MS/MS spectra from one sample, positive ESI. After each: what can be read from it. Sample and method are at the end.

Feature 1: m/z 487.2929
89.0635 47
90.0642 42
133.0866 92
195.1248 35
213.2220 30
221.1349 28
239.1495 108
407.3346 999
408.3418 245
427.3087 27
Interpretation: [M+H]+ of C22H46O9S; probably C12-alkyl-5-ethoxy-sulfate, CCCCCCCCCCCCOCCOCCOCCOCCOCCOS(=O)(=O)O or a near isomer. Likely class: Organic sulfuric acids and derivatives. Elutes at 363 s.
Peak formulas, by exact mass: 133.0866 = C6H13O3+; 239.1495 = C10H23O6+; 407.3346 = C22H47O6+ (loss of SO3)
Candidates for C22H46O9S [M+H]+, with the chance of each: C12-alkyl-5-ethoxy-sulfate, CCCCCCCCCCCCOCCOCCOCCOCCOCCOS(=O)(=O)O (0.73); other (0.27)

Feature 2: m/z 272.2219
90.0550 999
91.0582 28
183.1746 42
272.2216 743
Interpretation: [M+H]+ of C15H29NO3; probably 2-(dodecanoylamino)propanoic acid, CCCCCCCCCCCC(=O)NC(C)C(=O)O or a near isomer. Elutes at 346 s.
Peak formulas, by exact mass: 90.0550 = C3H8NO2+; 183.1746 = C12H23O+ (loss of C3H7NO2); 272.2216 = C15H30NO3+ precursor
Candidates for C15H29NO3 [M+H]+, with the chance of each: 2-(dodecanoylamino)propanoic acid, CCCCCCCCCCCC(=O)NC(C)C(=O)O (0.40); N-Dodecanoyl-N-methylglycine, CCCCCCCCCCCC(=O)N(C)CC(=O)O (0.17); other (0.43)

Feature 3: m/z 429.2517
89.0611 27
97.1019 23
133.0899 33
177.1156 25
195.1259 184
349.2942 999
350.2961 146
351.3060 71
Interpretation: Tentative composition C19H41O8S+. Another ion of the same compound would help confirm this. Elutes at 337 s.
Peak formulas, by exact mass: 349.2942 = C19H41O5+ (loss of SO3)

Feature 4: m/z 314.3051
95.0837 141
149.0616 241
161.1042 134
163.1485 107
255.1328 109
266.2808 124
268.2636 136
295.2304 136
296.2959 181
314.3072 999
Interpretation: Ion C19H40NO2+, likely [M+H]+ of C19H39NO2; structure open. Elutes at 351 s.

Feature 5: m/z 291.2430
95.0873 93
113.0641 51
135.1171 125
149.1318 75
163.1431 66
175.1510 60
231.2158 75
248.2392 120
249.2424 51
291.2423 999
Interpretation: Tentative composition C18H31N2O+. Elutes at 342 s.

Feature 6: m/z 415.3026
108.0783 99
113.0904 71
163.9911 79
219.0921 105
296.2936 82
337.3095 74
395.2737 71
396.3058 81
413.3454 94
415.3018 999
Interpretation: Tentative composition C21H44NaO6+. Another ion of the same compound would help confirm this. Elutes at 345 s.

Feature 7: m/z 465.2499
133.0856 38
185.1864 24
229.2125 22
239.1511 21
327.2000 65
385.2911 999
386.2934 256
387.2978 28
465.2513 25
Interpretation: Tentatively CCCCCCCCCCCCOCCOCCOCCOCCOS(=O)(=O)O or a related isomer (C20H42O8S, [M+Na]+). Elutes at 357 s.
Peak formulas, by exact mass: 385.2911 = C20H42NaO5+ (loss of SO3); 465.2513 = C20H42NaO8S+ precursor
Candidates for C20H42O8S [M+Na]+, with the chance of each: CCCCCCCCCCCCOCCOCCOCCOCCOS(=O)(=O)O (0.62); other (0.38)

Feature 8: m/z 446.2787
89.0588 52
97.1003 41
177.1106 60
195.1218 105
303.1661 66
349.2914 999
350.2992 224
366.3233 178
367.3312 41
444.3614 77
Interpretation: Tentatively CCCCCCCCCCCOCCOCCOCCOCCOS(=O)(=O)O or a related isomer (C19H40O8S, [M+NH4]+). Likely class: Organic sulfuric acids and derivatives. Elutes at 338 s.
Peak formulas, by exact mass: 89.0588 = C4H9O2+; 97.1003 = C7H13+; 177.1106 = C8H17O4+; 195.1218 = C8H19O5+; 349.2914 = C19H41O5+ (loss of H3NO3S)
Candidates for C19H40O8S [M+NH4]+, with the chance of each: CCCCCCCCCCCOCCOCCOCCOCCOS(=O)(=O)O (0.58); other (0.42)

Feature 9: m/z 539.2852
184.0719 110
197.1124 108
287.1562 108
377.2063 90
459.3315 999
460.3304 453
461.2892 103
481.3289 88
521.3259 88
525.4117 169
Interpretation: Ion C23H48NaO10S+, likely [M+Na]+ of C23H48O10S; structure open. Likely class: Organic sulfuric acids and derivatives. Another ion of the same compound would help confirm this. Elutes at 348 s.
Peak formulas, by exact mass: 459.3315 = C23H48NaO7+ (loss of SO3); 461.2892 = C22H46NaO6S+ (loss of CH2O4)

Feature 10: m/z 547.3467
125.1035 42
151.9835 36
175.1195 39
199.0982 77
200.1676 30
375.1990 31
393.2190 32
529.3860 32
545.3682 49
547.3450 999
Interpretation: Ion formula C26H52NaO10+; adduct and structure open. Another ion of the same compound would help confirm this. Elutes at 341 s.

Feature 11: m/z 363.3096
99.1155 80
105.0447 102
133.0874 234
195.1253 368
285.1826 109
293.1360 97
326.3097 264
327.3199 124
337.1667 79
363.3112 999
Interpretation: Ion formula C20H43O5+; adduct and structure open. A better scan would help confirm this. Elutes at 356 s.

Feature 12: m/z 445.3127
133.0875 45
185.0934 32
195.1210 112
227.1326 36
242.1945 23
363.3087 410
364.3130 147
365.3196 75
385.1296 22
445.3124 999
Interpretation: Ion C22H46NaO7+, likely [M+Na]+ of C22H46O7; structure open. Another ion of the same compound would help confirm this. Elutes at 359 s.
Peak formulas, by exact mass: 195.1210 = C8H19O5+; 363.3087 = C20H43O5+ (loss of C2H3NaO2); 445.3124 = C22H46NaO7+ precursor

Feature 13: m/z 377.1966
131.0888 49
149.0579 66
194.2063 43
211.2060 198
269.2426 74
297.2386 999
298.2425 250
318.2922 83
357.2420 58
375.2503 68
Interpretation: Tentative composition C16H34NaO6S+. Elutes at 350 s.
Peak formulas, by exact mass: 131.0888 = C7H15S+; 211.2060 = C14H27O+; 297.2386 = C16H34NaO3+ (loss of SO3)
Candidates for C16H34O6S [M+Na]+, with the chance of each: 2-(2-dodecoxyethoxy)ethyl hydrogen sulfate, CCCCCCCCCCCCOCCOCCOS(=O)(=O)O (0.46); other (0.54)

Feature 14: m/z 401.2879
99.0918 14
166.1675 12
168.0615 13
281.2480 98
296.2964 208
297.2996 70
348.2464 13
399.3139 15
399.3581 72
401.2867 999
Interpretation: Ion formula C20H42NaO6+; adduct and structure open. Another ion of the same compound would help confirm this. Elutes at 357 s.

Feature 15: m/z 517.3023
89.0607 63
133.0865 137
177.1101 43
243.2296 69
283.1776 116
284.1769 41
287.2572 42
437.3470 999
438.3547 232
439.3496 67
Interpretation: Ion C23H49O10S+, likely [M+H]+ of C23H48O10S; structure open. Likely class: Organic sulfuric acids and derivatives. Elutes at 345 s.
Peak formulas, by exact mass: 89.0607 = C4H9O2+; 133.0865 = C6H13O3+; 243.2296 = C15H31O2+; 287.2572 = C17H35O3+; 437.3470 = C23H49O7+ (loss of SO3)
Candidates for C23H48O10S [M+H]+, with the chance of each: CCCCCCCCCCCOCCOCCOCCOCCOCCOCCOS(=O)(=O)O (in silico) (0.18); other (0.82)

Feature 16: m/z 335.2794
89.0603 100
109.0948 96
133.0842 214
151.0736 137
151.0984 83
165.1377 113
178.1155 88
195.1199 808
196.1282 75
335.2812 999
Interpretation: Ion C18H39O5+, likely [M+H]+ of C18H38O5; structure open. Much of the strong signal is not assigned to this ion. Elutes at 357 s.

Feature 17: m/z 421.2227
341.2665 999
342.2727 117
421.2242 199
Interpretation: Ion C18H38NaO7S+, likely [M+Na]+ of C18H38O7S; structure open. Elutes at 353 s.
Peak formulas, by exact mass: 341.2665 = C18H38NaO4+ (loss of SO3); 421.2242 = C18H38NaO7S+ precursor
Candidates for C18H38O7S [M+Na]+, with the chance of each: 2-[2-(2-dodecoxyethoxy)ethoxy]ethyl hydrogen sulfate, CCCCCCCCCCCCOCCOCCOCCOS(=O)(=O)O (0.41); 9,10,18-trihydroxyoctadecan-8-yl hydrogen sulfate, CCCCCCCC(OS(=O)(=O)O)C(O)C(O)CCCCCCCCO (0.08); CCCCCCCCCCCCC(COCCOCCO)OS(=O)(=O)O (0.04); 1,10,11-trihydroxyoctadecan-9-yl hydrogen sulfate, CCCCCCCC(O)C(O)C(CCCCCCCCO)OS(=O)(=O)O (0.04); other (0.43)

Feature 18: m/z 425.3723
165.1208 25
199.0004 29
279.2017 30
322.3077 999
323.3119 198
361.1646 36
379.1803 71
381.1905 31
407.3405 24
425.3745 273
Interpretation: Tentatively CCCCCCCCC=CCCCCCCCC(=O)NCCC[N+](C)(C)CC(=O)[O-] or a related isomer (C25H48N2O3, [M+H]+). Elutes at 361 s.
Peak formulas, by exact mass: 322.3077 = C21H40NO+; 425.3745 = C25H49N2O3+ precursor
Candidates for C25H48N2O3 [M+H]+, with the chance of each: CCCCCCCCC=CCCCCCCCC(=O)NCCC[N+](C)(C)CC(=O)[O-] (0.67); other (0.33)

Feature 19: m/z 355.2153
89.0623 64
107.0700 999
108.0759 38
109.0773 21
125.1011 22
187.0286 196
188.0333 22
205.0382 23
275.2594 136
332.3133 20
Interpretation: Ion C16H35O6S+, likely [M+H]+ of C16H34O6S; structure open. Another ion of the same compound would help confirm this. Elutes at 348 s.
Peak formulas, by exact mass: 107.0700 = C4H11O3+; 275.2594 = C16H35O3+ (loss of SO3)

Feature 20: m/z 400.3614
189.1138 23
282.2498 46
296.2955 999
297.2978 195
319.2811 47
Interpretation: Ion C23H47N2O3+, likely [M+H]+ of C23H46N2O3; structure open. What was isolated is the M+1 isotope of that ion. Elutes at 355 s.

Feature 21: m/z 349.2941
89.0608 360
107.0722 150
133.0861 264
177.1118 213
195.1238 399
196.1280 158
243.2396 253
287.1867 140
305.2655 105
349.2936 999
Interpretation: Ion C19H41O5+, likely [M+H]+ of C19H40O5; structure open. Elutes at 339 s.

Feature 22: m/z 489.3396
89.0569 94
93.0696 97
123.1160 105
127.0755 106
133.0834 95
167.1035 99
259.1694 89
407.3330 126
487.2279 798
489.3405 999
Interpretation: Tentative composition C24H50NaO8+. Another ion of the same compound would help confirm this. Elutes at 359 s.

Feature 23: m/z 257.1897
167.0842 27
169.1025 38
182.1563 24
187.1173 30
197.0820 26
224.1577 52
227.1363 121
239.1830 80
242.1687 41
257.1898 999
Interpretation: Tentative composition C18H25O+. Elutes at 355 s.

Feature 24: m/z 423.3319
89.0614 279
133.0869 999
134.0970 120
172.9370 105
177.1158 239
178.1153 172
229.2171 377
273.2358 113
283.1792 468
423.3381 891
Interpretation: By mass alone: 134.0970 C9H12N+. Elutes at 358 s.

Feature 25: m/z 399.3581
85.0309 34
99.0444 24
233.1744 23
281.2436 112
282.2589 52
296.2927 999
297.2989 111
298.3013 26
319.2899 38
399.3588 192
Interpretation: [M+H]+ of C23H46N2O3; probably pendecamaine, CCCCCCCCCCCCCCCC(=O)NCCC[N+](C)(C)CC(=O)[O-] or a near isomer. A better scan would help confirm this. Elutes at 356 s.
Peak formulas, by exact mass: 296.2927 = C19H38NO+; 399.3588 = C23H47N2O3+ precursor
Candidates for C23H46N2O3 [M+H]+, with the chance of each: pendecamaine, CCCCCCCCCCCCCCCC(=O)NCCC[N+](C)(C)CC(=O)[O-] (0.76); other (0.24)

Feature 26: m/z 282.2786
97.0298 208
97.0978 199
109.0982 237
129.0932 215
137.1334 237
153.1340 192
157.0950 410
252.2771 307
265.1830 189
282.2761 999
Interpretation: Ion C18H36NO+, likely [M+H]+ of C18H35NO; structure open. Much of the strong signal is not assigned to this ion. Elutes at 339 s.

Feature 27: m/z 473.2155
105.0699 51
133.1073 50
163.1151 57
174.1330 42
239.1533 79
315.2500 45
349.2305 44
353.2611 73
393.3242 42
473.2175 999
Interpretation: By mass alone: 105.0699 C8H9+. Elutes at 339 s.

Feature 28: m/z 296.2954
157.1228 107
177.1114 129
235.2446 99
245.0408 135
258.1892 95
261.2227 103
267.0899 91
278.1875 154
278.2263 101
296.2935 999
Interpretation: Tentative composition C19H38NO+. A better scan would help confirm this. Elutes at 353 s.

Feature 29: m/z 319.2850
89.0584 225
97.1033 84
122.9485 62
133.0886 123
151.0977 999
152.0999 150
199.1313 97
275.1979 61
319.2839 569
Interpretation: Ion formula C18H39O4+; adduct and structure open. A better scan would help confirm this. Elutes at 353 s.

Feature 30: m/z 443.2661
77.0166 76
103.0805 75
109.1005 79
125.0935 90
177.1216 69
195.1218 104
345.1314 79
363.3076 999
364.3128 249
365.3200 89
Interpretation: [M+H]+ of C20H42O8S; probably CCCCCCCCCCCCOCCOCCOCCOCCOS(=O)(=O)O or a near isomer. A better scan would help confirm this. Elutes at 360 s.
Peak formulas, by exact mass: 109.1005 = C8H13+; 195.1218 = C8H19O5+; 363.3076 = C20H43O5+ (loss of SO3)
Candidates for C20H42O8S [M+H]+, with the chance of each: CCCCCCCCCCCCOCCOCCOCCOCCOS(=O)(=O)O (0.71); other (0.29)

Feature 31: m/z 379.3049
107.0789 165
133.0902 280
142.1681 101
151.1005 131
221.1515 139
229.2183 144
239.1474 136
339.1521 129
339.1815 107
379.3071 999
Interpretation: Tentative composition C20H43O6+. A better scan would help confirm this. Elutes at 358 s.

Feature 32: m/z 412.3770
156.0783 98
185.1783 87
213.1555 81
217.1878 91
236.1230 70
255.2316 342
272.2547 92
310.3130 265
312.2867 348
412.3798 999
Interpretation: Ion formula C25H50NO3+; adduct and structure open. A better scan would help confirm this. Elutes at 365 s.

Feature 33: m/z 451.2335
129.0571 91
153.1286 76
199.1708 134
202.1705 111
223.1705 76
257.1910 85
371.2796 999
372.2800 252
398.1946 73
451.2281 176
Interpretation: Ion formula C19H40NaO8S+; adduct and structure open. Another ion of the same compound would help confirm this. Elutes at 342 s.

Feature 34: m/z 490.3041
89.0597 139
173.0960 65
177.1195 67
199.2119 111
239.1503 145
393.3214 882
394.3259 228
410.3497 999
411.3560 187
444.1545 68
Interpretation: Ion C21H48NO9S+, likely [M+NH4]+ of C21H44O9S; structure open. Elutes at 343 s.

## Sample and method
Source: Homo sapiens
Acquired on: maXis
Study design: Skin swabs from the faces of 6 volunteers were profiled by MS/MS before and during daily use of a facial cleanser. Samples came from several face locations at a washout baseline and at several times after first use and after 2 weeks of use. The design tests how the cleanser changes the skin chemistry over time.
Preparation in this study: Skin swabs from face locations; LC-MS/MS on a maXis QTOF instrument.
Sample: treatment: Colgate facial cleanser; material: facial skin swab; time: day 14, 88 hours after use
Data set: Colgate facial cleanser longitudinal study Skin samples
